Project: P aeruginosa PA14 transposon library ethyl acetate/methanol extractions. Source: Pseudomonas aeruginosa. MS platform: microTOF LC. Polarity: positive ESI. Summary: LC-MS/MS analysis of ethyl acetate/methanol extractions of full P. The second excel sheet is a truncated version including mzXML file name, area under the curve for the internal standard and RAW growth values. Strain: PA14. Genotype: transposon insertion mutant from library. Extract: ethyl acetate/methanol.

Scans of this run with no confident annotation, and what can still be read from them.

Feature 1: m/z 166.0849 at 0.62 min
strong (>30%): 103.055 [C8H7+ (CH5NO2 lost)] 120.079 [C8H10N+ (CH2O2 lost)]
medium (5-30%): 66.915 77.037 [C6H5+ (C3H7NO2 lost)] 79.052 [C6H7+ (C3H5NO2 lost)] 93.067 102.049 105.044 119.074 121.085
Identity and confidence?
[M+H]+ of C9H11NO2; best candidate, uncertain: Phenylalanine, NC(Cc1ccccc1)C(=O)O.
Possible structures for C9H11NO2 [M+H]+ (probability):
- Phenylalanine, NC(Cc1ccccc1)C(=O)O: 66%
- other: 34%

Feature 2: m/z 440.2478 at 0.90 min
strong (>30%): 244.127
medium (5-30%): 147.077 [C5H11N2O3+] 169.131 182.075 197.123 [C5H17N4O4+] 230.113 [C9H16N3O4+] 245.128 309.122 [C13H17N4O5+] 404.243 415.704
What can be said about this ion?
Best ion formula, uncertain: C20H34N5O6+. This scan alone may not settle the call.
Possible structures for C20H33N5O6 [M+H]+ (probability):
- CC(C)C(NC(=O)C1CCCN1)C(=O)N1CCCC1C(=O)NC(CCC(N)=O)C(=O)O (in silico): 12%
- other: 88%

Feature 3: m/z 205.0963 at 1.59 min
strong (>30%): 118.065 [C8H8N+ (C3H5NO2 lost)] 143.072 144.079 [C10H10N+ (CH3NO2 lost)] 146.058 [C9H8NO+ (C2H5NO lost)]
medium (5-30%): 91.052 [C7H7+] 115.054 [C9H7+ (C2H6N2O2 lost)] 117.060 132.079 147.064 170.057
What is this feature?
Likely Tryptophan, NC(Cc1c[nH]c2ccccc12)C(=O)O (C11H12N2O2, [M+H]+). Likely class: Indoles and derivatives.
Possible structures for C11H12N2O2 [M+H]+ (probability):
- Tryptophan, NC(Cc1c[nH]c2ccccc12)C(=O)O: 71%
- other: 29%

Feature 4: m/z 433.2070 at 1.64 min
strong (>30%): 146.060 [C9H8NO+] 188.068
medium (5-30%): 132.077 [C4H10N3O2+] 141.097 159.089 170.053 189.063 205.100 [C16H13+] 217.132 232.916
Best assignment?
Ion C21H29N4O6+, likely [M+H]+ of C21H28N4O6; structure open. This scan alone may not settle the call.

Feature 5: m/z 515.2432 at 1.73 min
strong (>30%): 186.122 302.132
medium (5-30%): 70.064 [C4H8N+] 127.085 148.056 155.079 169.091 205.083 244.129 [C10H18N3O4+] 303.133
Which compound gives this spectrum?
Ion C21H35N6O9+, likely [M+H]+ of C21H34N6O9; structure open. This scan alone may not settle the call.
Possible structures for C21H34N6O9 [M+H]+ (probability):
- CC(C)C(NC(=O)C(N)CC(N)=O)C(=O)N1CCCC1C(=O)NCC(=O)NC(CCC(=O)O)C(=O)O (in silico): 15%
- other: 85%

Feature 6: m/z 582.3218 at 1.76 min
strong (>30%): 129.099 215.137 240.130 [C6H18N5O5+] 343.234 351.161 [C11H23N6O7+] 582.324 [precursor]
medium (5-30%): 84.072 130.105 216.136 465.249
Annotation?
Ion C26H44N7O8+, likely [M+H]+ of C26H43N7O8; structure open. This scan alone may not settle the call.
Possible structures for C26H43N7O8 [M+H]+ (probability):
- CC(C)C(NC(=O)C1CCCN1C(=O)C(CCCCN)NC(=O)C(CCC(N)=O)NC(=O)C1CCC(=O)N1)C(=O)O (in silico): 12%
- other: 88%

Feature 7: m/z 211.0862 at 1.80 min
strong (>30%): 168.068 183.090 [C12H11N2+ (CO lost)] 196.064 211.086 [precursor]
medium (5-30%): 167.058 169.067 182.079 184.097 193.078 197.064
Best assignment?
Likely Pyocyanin, C[n+]1c2ccccc2nc2c([O-])cccc21 (C13H10N2O, [M+H]+). Likely class: Diazanaphthalenes.
Possible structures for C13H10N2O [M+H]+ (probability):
- Pyocyanin, C[n+]1c2ccccc2nc2c([O-])cccc21: 89%
- other: 11%

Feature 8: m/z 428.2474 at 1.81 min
strong (>30%): 147.076 [C5H11N2O3+] 244.131 [C10H18N3O4+]
medium (5-30%): 130.051 [C5H8NO3+] 157.130 183.154 188.057 227.103 [C10H15N2O4+] 245.134 246.135 314.181 [C13H24N5O4+]
Identity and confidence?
Ion C19H34N5O6+, likely [M+H]+ of C19H33N5O6; structure open. Likely class: Polypeptides. This scan alone may not settle the call.
Possible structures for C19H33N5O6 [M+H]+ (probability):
- CCC(C)C(NC(=O)C(C)N)C(=O)N1CCCC1C(=O)NC(CCC(N)=O)C(=O)O (in silico): 11%
- CC(C)CC(NC(=O)C(C)N)C(=O)N1CCCC1C(=O)NC(CCC(N)=O)C(=O)O (in silico): 7%
- other: 82%

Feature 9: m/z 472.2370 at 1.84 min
strong (>30%): 180.109 181.095 183.110 [C4H15N4O4+] 208.106 209.089 229.117 355.161 [C15H23N4O6+] 454.222
medium (5-30%): 227.098 [C5H15N4O6+] 338.138
Identity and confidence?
Best ion formula, uncertain: C20H34N5O8+. This scan alone may not settle the call.

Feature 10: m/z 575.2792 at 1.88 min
strong (>30%): 120.080 [C8H10N+] 217.129 [C8H17N4O3+] 331.162 428.212 429.213
medium (5-30%): 198.123 [C9H16N3O2+] 226.114 [C5H16N5O5+] 227.097 [C5H15N4O6+] 230.106 [C11H12N5O+] 342.180
Identity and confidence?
Best ion formula, uncertain: C27H39N6O8+. This scan alone may not settle the call.
Possible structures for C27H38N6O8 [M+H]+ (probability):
- NC(=O)CCC(NC(=O)C1CCCN1C(=O)C1CCCN1C(=O)C(N)Cc1ccccc1)C(=O)NC(CO)C(=O)O: 24%
- other: 76%

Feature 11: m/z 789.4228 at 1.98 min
strong (>30%): 110.071 [C5H8N3+] 155.090 266.123 314.168 476.257
medium (5-30%): 217.114 267.132 448.260 524.310 789.426 [precursor]
Identity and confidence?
Ion C36H57N10O10+, likely [M+H]+ of C36H56N10O10; structure open. This scan alone may not settle the call.

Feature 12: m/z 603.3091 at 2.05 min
strong (>30%): 244.128
medium (5-30%): 147.072 169.131 197.126 245.129 261.125 360.193 407.191 504.245 [C24H34N5O7+ (C5H9NO lost)] 603.311 [precursor]
Identity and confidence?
Likely CC(C)C(N)C(=O)N1CCCC1C(=O)NC(Cc1ccc(O)cc1)C(=O)N1CCCC1C(=O)NC(CCC(N)=O)C(=O)O or a close isomer (C29H42N6O8, [M+H]+). Likely class: Polypeptides.
Possible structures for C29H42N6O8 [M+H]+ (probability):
- CC(C)C(N)C(=O)N1CCCC1C(=O)NC(Cc1ccc(O)cc1)C(=O)N1CCCC1C(=O)NC(CCC(N)=O)C(=O)O: 76%
- other: 24%

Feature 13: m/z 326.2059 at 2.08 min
strong (>30%): 70.064 [C4H8N+] 116.071 [C5H10NO2+] 183.147 [C10H19N2O+] 213.122 [C10H17N2O3+] 215.138 [C10H19N2O3+] 229.154 [C11H21N2O3+ (C5H7NO lost)]
medium (5-30%): 86.096 [C5H12N+] 181.093 209.103 276.176
What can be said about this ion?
Best ion formula, uncertain: C16H28N3O4+.
Possible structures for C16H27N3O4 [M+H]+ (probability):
- Ile-Pro-Pro, CCC(C)C(N)C(=O)N1CCCC1C(=O)N1CCCC1C(=O)O: 21%
- Pro-Ile-Pro, CCC(C)C(NC(=O)C1CCCN1)C(=O)N1CCCC1C(=O)O: 10%
- Pro-Leu-Pro, CC(C)CC(NC(=O)C1CCCN1)C(=O)N1CCCC1C(=O)O: 9%
- Leu-Pro-Pro, CC(C)CC(N)C(=O)N1CCCC1C(=O)N1CCCC1C(=O)O: 9%
- Pro-Pro-Ile, CCC(C)C(NC(=O)C1CCCN1C(=O)C1CCCN1)C(=O)O: 3%
- other: 48%

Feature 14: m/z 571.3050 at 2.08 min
strong (>30%): 215.138 [C10H19N2O3+] 230.111
medium (5-30%): 187.103 211.148 [C16H19+] 213.090 231.115 243.128 [C6H19N4O6+] 244.121 [C12H14N5O+] 265.140 330.192
Which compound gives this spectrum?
Ion C25H43N6O9+, likely [M+H]+ of C25H42N6O9; structure open. This scan alone may not settle the call.
Possible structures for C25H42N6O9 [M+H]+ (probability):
- CCC(C)C(NC(=O)C(N)CCC(=O)O)C(=O)NC(C(=O)N1CCCC1C(=O)NC(CC(N)=O)C(=O)O)C(C)C: 31%
- other: 69%

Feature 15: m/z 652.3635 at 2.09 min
strong (>30%): 217.117 314.171
medium (5-30%): 208.105 [C5H14N5O4+] 226.115 [C5H16N5O5+] 276.170 [C15H22N3O2+] 315.175 321.195 322.177 339.204 634.353 [C30H48N7O8+ (H2O lost)]
Which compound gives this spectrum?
Ion C30H50N7O9+, likely [M+H]+ of C30H49N7O9; structure open. Likely class: Polypeptides.
Possible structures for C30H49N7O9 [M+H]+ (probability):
- CC(C)CC(NC(=O)C1CCCN1C(=O)C(N)CCC(N)=O)C(=O)N1CCCC1C(=O)N1CCCC1C(=O)NC(C(=O)O)C(C)O (in silico): 13%
- other: 87%

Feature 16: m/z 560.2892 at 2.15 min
strong (>30%): 203.101 217.120 231.094 245.111
medium (5-30%): 169.096 [C8H13N2O2+] 185.097 [C13H13O+] 218.124 232.099 263.134 [C9H19N4O5+] 465.870
Annotation?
Ion C24H42N5O10+, likely [M+H]+ of C24H41N5O10; structure open. Likely class: Polypeptides. This scan alone may not settle the call.
Possible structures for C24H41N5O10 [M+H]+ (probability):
- CCC(C)C(NC(=O)C(CCC(=O)O)NC(=O)C(N)C(C)O)C(=O)N1CCCC1C(=O)NC(C(=O)O)C(C)O (in silico): 11%
- CC(C)CC(NC(=O)C(CCC(=O)O)NC(=O)C(N)C(C)O)C(=O)N1CCCC1C(=O)NC(C(=O)O)C(C)O (in silico): 7%
- other: 82%

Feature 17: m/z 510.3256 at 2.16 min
strong (>30%): 213.125
medium (5-30%): 116.069 171.150 [C9H19N2O+] 199.141 214.126 215.134 217.113 229.113 [C5H17N4O6+] 244.129 [C10H18N3O4+] 314.172 [C14H24N3O5+]
Annotation?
[M+H]+ of C25H43N5O6; a weak lead is CC(C)C(N)C(=O)NC(C(=O)NC(C(=O)N1CCCC1C(=O)N1CCCC1C(=O)O)C(C)C)C(C)C or something close to it. This scan alone may not settle the call.
Possible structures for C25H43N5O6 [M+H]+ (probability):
- CC(C)C(N)C(=O)NC(C(=O)NC(C(=O)N1CCCC1C(=O)N1CCCC1C(=O)O)C(C)C)C(C)C: 54%
- other: 46%

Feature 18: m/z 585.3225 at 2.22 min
strong (>30%): 211.141 [C6H19N4O4+] 226.118 [C10H16N3O3+] 227.098 [C5H15N4O6+] 344.178 472.237 [C20H34N5O8+]
medium (5-30%): 70.065 [C4H8N+] 198.121 199.102 [C4H15N4O5+] 339.201 345.181
What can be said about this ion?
Best ion formula, uncertain: C26H45N6O9+.
Possible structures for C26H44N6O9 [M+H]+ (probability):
- CC(C)CC(N)C(=O)N1CCCC1C(=O)NC(CCC(N)=O)C(=O)NC(CCC(=O)O)C(=O)NC(C(=O)O)C(C)C (in silico): 5%
- CC(C)CC(N)C(=O)NC(CCC(N)=O)C(=O)N1CCCC1C(=O)NC(CC(C)C)C(=O)NC(CC(=O)O)C(=O)O (in silico): 3%
- CC(C)CC(NC(=O)C(CCC(N)=O)NC(=O)C1CCCN1C(=O)C(N)C(C)C)C(=O)NC(CCC(=O)O)C(=O)O: 3%
- other: 89%

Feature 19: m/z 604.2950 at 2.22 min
strong (>30%): 136.074 169.132 197.127 227.101 233.126 261.120 326.170 327.161 360.194 489.234 [C24H33N4O7+]
What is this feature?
[M+H]+ of C29H41N5O9; a weak lead is beta-casochemotide-1, CC(C)C(NC(=O)C1CCCN1C(=O)C(N)Cc1ccc(O)cc1)C(=O)NC(CCC(=O)O)C(=O)N1CCCC1C(=O)O or something close to it. Likely class: Polypeptides.
Possible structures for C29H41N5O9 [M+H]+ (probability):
- beta-casochemotide-1, CC(C)C(NC(=O)C1CCCN1C(=O)C(N)Cc1ccc(O)cc1)C(=O)NC(CCC(=O)O)C(=O)N1CCCC1C(=O)O: 60%
- other: 40%

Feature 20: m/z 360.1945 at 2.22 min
strong (>30%): 217.133 [C13H17N2O+] 229.154 [C11H21N2O3+]
medium (5-30%): 70.058 104.055 120.081 [C8H10N+] 183.147 [C10H19N2O+] 230.153 [C15H20NO+] 243.124 247.104 248.119
Identity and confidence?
Best ion formula, uncertain: C16H30N3O4S+. This scan alone may not settle the call.
Possible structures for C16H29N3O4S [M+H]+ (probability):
- Met-Pro-Ile, CCC(C)C(NC(=O)C1CCCN1C(=O)C(N)CCSC)C(=O)O: 21%
- Met-Pro-Leu, CSCCC(N)C(=O)N1CCCC1C(=O)NC(CC(C)C)C(=O)O: 6%
- other: 73%

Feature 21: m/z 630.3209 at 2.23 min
strong (>30%): 244.128
medium (5-30%): 129.105 147.072 217.113 245.127 302.137 314.175 369.192 391.195 415.216 [C18H31N4O7+]
Which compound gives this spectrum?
Ion C30H44N7O8+, likely [M+H]+ of C30H43N7O8; structure open. Likely class: Polypeptides. This scan alone may not settle the call.
Possible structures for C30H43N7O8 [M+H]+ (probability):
- NCCCCC(NC(=O)C1CCC(=O)N1)C(=O)NC(Cc1ccccc1)C(=O)N1CCCC1C(=O)NC(CCC(N)=O)C(=O)O (in silico): 18%
- other: 82%

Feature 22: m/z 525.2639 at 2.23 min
strong (>30%): 244.129 [C10H18N3O4+]
medium (5-30%): 86.097 [C5H12N+] 137.068 147.074 211.130 213.145 [C8H17N6O+] 226.127 229.151 314.175 523.192
Best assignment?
Best ion formula, uncertain: C23H37N6O8+. This scan alone may not settle the call.

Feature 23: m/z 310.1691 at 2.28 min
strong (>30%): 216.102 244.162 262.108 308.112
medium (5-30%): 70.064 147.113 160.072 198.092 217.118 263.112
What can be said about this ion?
Best ion formula, uncertain: C19H21FN3+. This scan alone may not settle the call. Some main peaks are unassigned, so the spectrum may be mixed.

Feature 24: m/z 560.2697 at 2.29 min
strong (>30%): 245.114 [C10H17N2O5+]
medium (5-30%): 141.103 [C7H13N2O+] 169.098 [C8H13N2O2+] 246.115 316.164 360.188
weak (<5%): 70.064 217.135 [C13H17N2O+] 392.176 [C14H26N5O8+] 560.271 [precursor]
Annotation?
Likely CC(N)C(=O)N1CCCC1C(=O)NC(Cc1ccccc1)C(=O)N1CCCC1C(=O)NC(CCC(=O)O)C(=O)O or a close isomer (C27H37N5O8, [M+H]+). Likely class: Polypeptides.
Possible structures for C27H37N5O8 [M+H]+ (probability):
- CC(N)C(=O)N1CCCC1C(=O)NC(Cc1ccccc1)C(=O)N1CCCC1C(=O)NC(CCC(=O)O)C(=O)O: 76%
- other: 24%

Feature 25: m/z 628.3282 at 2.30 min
strong (>30%): 187.067 284.126 415.218
medium (5-30%): 155.081 [C7H11N2O2+] 229.151 243.140 244.130 318.174 397.210 416.222
Annotation?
Ion C27H46N7O10+, likely [M+H]+ of C27H45N7O10; structure open. This scan alone may not settle the call.

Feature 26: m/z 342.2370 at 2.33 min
strong (>30%): 229.154 [C11H21N2O3+]
medium (5-30%): 70.065 [C4H8N+] 86.093 183.146 199.166 230.157
weak (<5%): 84.043 98.096 203.135 224.158
Best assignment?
Likely diprotin A, CCC(C)C(N)C(=O)N1CCCC1C(=O)NC(C(=O)O)C(C)CC or a close isomer (C17H31N3O4, [M+H]+). Likely class: Carboxylic acids and derivatives.
Possible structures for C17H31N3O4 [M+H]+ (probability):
- diprotin A, CCC(C)C(N)C(=O)N1CCCC1C(=O)NC(C(=O)O)C(C)CC: 19%
- Leu-Pro-Ile, CCC(C)C(NC(=O)C1CCCN1C(=O)C(N)CC(C)C)C(=O)O: 5%
- Ile-Pro-Leu, CCC(C)C(N)C(=O)N1CCCC1C(=O)NC(CC(C)C)C(=O)O: 5%
- other: 71%

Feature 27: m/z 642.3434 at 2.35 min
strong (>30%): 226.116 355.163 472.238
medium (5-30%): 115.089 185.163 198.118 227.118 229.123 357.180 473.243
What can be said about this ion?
Best ion formula, uncertain: C28H48N7O10+. This scan alone may not settle the call.

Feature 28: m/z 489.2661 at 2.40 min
strong (>30%): 136.076 [C8H10NO+] 183.148 [C10H19N2O+] 211.145 [C11H19N2O2+] 233.126 261.122 [C14H17N2O3+] 263.142 279.133
medium (5-30%): 98.057 229.154 [C11H21N2O3+] 376.188
Which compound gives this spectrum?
[M+H]+ of C25H36N4O6; a weak lead is CC(C)CC(N)C(=O)N1CCCC1C(=O)NC(Cc1ccc(O)cc1)C(=O)N1CCCC1C(=O)O or something close to it. Likely class: Polypeptides.
Possible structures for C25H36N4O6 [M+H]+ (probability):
- CC(C)CC(N)C(=O)N1CCCC1C(=O)NC(Cc1ccc(O)cc1)C(=O)N1CCCC1C(=O)O: 38%
- CCC(C)C(N)C(=O)N1CCCC1C(=O)NC(Cc1ccc(O)cc1)C(=O)N1CCCC1C(=O)O (in silico): 6%
- other: 56%

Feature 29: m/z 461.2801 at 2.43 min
strong (>30%): 169.130 [C7H18N2NaO+] 263.140 360.192
medium (5-30%): 70.065 [C4H8N+] 195.115 197.127 229.158 251.151 264.146 361.189
Identity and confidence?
Best ion formula, uncertain: C22H38N4NaO5+. Another ion of the same compound would help confirm this.

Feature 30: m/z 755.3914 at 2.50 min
strong (>30%): 212.103 [C9H14N3O3+] 229.153 440.248
medium (5-30%): 184.106 203.063 230.150 [C10H20N3O3+] 316.144 423.220 441.254 510.216
Which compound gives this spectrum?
Ion C33H55N8O12+, likely [M+H]+ of C33H54N8O12; structure open.

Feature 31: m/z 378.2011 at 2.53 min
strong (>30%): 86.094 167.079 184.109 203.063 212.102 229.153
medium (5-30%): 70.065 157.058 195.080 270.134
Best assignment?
Reads as magnesium adduct ion (MgC18H30N2O5+).

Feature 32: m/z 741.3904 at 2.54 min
strong (>30%): 230.112 337.221 484.290 512.285 741.394 [precursor]
medium (5-30%): 155.077 183.146 217.131 [C8H17N4O3+] 252.132 365.219
Annotation?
[M+H]+ of C36H52N8O9; a weak lead is CCC(C)C(NC(=O)C1CCCN1C(=O)CNC(=O)C1CCCN1C(=O)C(N)Cc1ccccc1)C(=O)N1CCCC1C(=O)NC(CC(N)=O)C(=O)O or something close to it.
Possible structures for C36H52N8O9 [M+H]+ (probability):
- CCC(C)C(NC(=O)C1CCCN1C(=O)CNC(=O)C1CCCN1C(=O)C(N)Cc1ccccc1)C(=O)N1CCCC1C(=O)NC(CC(N)=O)C(=O)O: 52%
- CC(C)CC(NC(=O)C1CCCN1C(=O)CNC(=O)C1CCCN1C(=O)C(N)Cc1ccccc1)C(=O)N1CCCC1C(=O)NC(CC(N)=O)C(=O)O (in silico): 3%
- other: 45%

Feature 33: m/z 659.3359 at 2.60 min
strong (>30%): 227.103 344.182
medium (5-30%): 169.098 [C8H13N2O2+] 199.107 [C9H15N2O3+] 229.122 345.187 413.219 491.252 657.319 659.337 [precursor]
Annotation?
Ion C32H47N6O9+, likely [M+H]+ of C32H46N6O9; structure open. Likely class: Carboxylic acids and derivatives.
Possible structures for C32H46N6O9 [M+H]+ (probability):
- CC(N)C(=O)N1CCCC1C(=O)NC(Cc1ccccc1)C(=O)N1CCCC1C(=O)NC(CCC(=O)O)C(=O)NC(C(=O)O)C(C)C (in silico): 23%
- other: 77%

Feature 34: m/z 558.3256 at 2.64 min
strong (>30%): 263.138 360.193 [C19H26N3O4+]
medium (5-30%): 264.141 361.191 [C18H25N4O4+]
weak (<5%): 126.054 166.085 171.150 [C9H19N2O+] 195.108 197.121 199.140
What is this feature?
Likely CC(C)C(N)C(=O)NC(C(=O)N1CCCC1C(=O)N1CCCC1C(=O)NC(Cc1ccccc1)C(=O)O)C(C)C or a close isomer (C29H43N5O6, [M+H]+). Likely class: Polypeptides.
Possible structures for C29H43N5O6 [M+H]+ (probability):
- CC(C)C(N)C(=O)NC(C(=O)N1CCCC1C(=O)N1CCCC1C(=O)NC(Cc1ccccc1)C(=O)O)C(C)C: 78%
- other: 22%
